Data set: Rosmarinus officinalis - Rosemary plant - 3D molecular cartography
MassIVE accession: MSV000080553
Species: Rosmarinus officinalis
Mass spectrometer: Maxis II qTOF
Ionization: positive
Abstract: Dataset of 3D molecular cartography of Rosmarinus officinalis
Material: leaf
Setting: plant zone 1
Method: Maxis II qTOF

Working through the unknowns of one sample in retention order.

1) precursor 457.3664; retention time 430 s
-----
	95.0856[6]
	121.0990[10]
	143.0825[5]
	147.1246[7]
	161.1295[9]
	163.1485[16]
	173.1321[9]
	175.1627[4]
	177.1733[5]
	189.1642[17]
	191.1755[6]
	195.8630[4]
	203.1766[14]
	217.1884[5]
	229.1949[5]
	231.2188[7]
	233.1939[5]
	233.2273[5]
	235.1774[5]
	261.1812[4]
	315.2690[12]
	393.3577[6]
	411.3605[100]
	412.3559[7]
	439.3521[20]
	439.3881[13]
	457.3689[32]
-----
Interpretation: Likely formula C30H48O3 ([M+H]+, ion C30H49O3+). Likely class: Prenol lipids.
Possible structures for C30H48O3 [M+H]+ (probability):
Betulinic Acid, C=C(C)C1CCC2(C(=O)O)CCC3(C)C(CCC4C5(C)CCC(O)C(C)(C)C5CCC43C)C12 0.22
Ursolic acid, CC1CCC2(C(=O)O)CCC3(C)C(=CCC4C5(C)CCC(O)C(C)(C)C5CCC43C)C2C1C 0.05
Bacosine, C=C(C)C1CCC2(C)CCC3(C(=O)O)C(CCC4C5(C)CCC(O)C(C)(C)C5CCC43C)C12 0.03
other 0.70
Fragment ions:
457.3689 C30H49O3+ (precursor)
411.3605 C29H47O+
315.2690 C22H35O+
233.2273 C17H29+
229.1949 C17H25+
189.1642 C14H21+
173.1321 C13H17+
163.1485 C12H19+
95.0856 C7H11+

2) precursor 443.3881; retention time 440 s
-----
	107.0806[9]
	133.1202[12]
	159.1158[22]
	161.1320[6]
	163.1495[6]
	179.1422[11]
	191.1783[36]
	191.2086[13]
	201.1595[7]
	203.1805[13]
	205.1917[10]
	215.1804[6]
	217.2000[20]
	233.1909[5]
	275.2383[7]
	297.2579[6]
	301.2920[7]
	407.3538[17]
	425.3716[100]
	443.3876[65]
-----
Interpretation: The ion is C30H51O2+.

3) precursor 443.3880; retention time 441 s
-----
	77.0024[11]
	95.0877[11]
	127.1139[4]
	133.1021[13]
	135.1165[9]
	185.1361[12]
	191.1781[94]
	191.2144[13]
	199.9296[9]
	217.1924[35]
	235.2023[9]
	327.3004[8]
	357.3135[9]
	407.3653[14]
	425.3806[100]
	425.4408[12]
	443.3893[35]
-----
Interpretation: Likely formula C30H50O2 ([M+H]+, ion C30H51O2+). Likely class: Prenol lipids.
Possible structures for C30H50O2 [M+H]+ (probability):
Brein, CC1CCC2(C)C(O)CC3(C)C(=CCC4C5(C)CCC(O)C(C)(C)C5CCC43C)C2C1C 0.07
Sophoradiol, CC1(C)CC(O)C2(C)CCC3(C)C(=CCC4C5(C)CCC(O)C(C)(C)C5CCC43C)C2C1 0.06
other 0.87
Fragment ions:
443.3893 C30H51O2+ (precursor)
425.3806 C30H49O+
407.3653 C30H47+
357.3135 C25H41O+
191.1781 C14H23+
135.1165 C10H15+
133.1021 C10H13+

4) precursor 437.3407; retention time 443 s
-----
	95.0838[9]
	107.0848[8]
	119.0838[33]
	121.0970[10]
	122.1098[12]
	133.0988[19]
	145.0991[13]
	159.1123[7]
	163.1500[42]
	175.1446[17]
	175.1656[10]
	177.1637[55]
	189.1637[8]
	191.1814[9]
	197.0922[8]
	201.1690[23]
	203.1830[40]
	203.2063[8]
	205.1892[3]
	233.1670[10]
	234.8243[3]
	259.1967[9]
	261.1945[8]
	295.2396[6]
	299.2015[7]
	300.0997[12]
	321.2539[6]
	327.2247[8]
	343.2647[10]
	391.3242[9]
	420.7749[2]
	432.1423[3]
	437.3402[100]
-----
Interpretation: The ion is C30H45O2+. Some main peaks are unassigned, so the spectrum may be mixed.

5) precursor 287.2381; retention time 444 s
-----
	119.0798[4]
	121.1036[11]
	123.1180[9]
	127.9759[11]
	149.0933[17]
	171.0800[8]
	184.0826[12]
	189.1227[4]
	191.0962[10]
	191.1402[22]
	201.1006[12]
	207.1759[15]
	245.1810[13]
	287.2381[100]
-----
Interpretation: Ion formula probably C20H31O+. This scan alone may not settle the call.

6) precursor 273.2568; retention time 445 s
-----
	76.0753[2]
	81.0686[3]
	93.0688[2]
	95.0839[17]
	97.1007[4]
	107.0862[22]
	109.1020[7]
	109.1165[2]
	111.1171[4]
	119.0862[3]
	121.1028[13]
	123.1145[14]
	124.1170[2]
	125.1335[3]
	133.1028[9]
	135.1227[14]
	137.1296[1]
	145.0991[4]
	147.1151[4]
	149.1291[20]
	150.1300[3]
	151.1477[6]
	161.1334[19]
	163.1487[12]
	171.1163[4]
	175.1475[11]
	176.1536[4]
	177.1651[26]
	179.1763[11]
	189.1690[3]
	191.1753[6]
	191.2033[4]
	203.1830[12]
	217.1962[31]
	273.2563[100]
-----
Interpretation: The ion is C20H33+.

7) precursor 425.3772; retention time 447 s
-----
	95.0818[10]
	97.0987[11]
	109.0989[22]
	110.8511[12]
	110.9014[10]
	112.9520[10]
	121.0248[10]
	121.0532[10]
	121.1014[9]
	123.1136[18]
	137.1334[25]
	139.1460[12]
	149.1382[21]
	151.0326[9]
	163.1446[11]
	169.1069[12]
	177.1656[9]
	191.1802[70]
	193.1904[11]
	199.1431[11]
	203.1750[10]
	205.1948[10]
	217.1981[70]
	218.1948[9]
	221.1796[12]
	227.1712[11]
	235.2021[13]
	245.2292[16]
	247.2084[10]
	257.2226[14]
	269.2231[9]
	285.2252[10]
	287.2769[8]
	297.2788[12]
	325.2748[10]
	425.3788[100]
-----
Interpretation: The ion is C30H49O+. Some main peaks are unassigned, so the spectrum may be mixed.

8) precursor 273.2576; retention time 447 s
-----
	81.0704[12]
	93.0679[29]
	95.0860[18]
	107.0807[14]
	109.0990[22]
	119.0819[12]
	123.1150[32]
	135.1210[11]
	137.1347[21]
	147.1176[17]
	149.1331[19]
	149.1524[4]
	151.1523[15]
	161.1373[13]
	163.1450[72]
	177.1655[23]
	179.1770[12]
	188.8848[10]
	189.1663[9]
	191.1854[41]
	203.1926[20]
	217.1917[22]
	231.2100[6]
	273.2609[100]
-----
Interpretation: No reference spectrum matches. No confident formula. Small ions: 149.1331 C11H17+, 147.1176 C11H15+, 95.0860 C7H11+, 81.0704 C6H9+.
